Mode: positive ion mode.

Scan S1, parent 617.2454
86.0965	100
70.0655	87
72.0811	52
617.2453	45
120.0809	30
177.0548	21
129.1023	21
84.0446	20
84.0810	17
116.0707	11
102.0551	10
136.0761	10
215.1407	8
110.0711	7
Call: Small ions: 136.0761 C8H10NO+, 120.0809 C8H10N+, 116.0707 C5H10NO2+, 102.0551 C4H8NO2+, 86.0965 C5H12N+, 84.0810 C5H10N+, 84.0446 C4H6NO+, 72.0811 C4H10N+, 70.0655 C4H8N+. Eluted at 169 s.

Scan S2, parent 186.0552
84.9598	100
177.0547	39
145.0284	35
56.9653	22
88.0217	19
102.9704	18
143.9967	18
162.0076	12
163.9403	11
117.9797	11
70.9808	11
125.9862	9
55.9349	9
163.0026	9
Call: Probably not a sample metabolite as such: calcium adduct ion, CaC5H12N3O2+. Eluted at 205 s.

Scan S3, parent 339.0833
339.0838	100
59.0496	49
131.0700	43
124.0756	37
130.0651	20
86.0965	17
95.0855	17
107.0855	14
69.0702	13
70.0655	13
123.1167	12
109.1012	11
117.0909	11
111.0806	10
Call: Ranked ion formulas (unconfirmed): C15H19N2O3S2+, score 0.54; C14H15N2O8+, score 0.10. If right, neutral C15H18N2O3S2, [M+H]+. Assuming C15H19N2O3S2+: assigned ions: 131.0700 C6H11O3+, 130.0651 C9H8N+, 124.0756 C7H10NO+, 123.1167 C9H15+, 117.0909 C6H13O2+, 111.0806 C7H11O+, 109.1012 C8H13+, 107.0855 C8H11+, 95.0855 C7H11+, 86.0965 C5H12N+, 70.0655 C4H8N+, 69.0702 C5H9+, 59.0496 C3H7O+. Eluted at 183 s.

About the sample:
Organism: Mus musculus
Mass spectrometer: Q Exactive
Study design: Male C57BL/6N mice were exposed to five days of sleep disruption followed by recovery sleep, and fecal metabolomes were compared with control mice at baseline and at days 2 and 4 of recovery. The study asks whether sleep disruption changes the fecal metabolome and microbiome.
Preparation in this study: Fecal extracts; Kinetex C18 UHPLC, 9 min gradient water/acetonitrile with 0.1% formic acid; Q Exactive positive mode data-dependent MS/MS, MS1 150-1500 m/z.
Sample: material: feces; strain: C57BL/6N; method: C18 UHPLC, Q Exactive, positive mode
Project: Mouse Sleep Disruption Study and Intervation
Keywords: Sleep Disruption
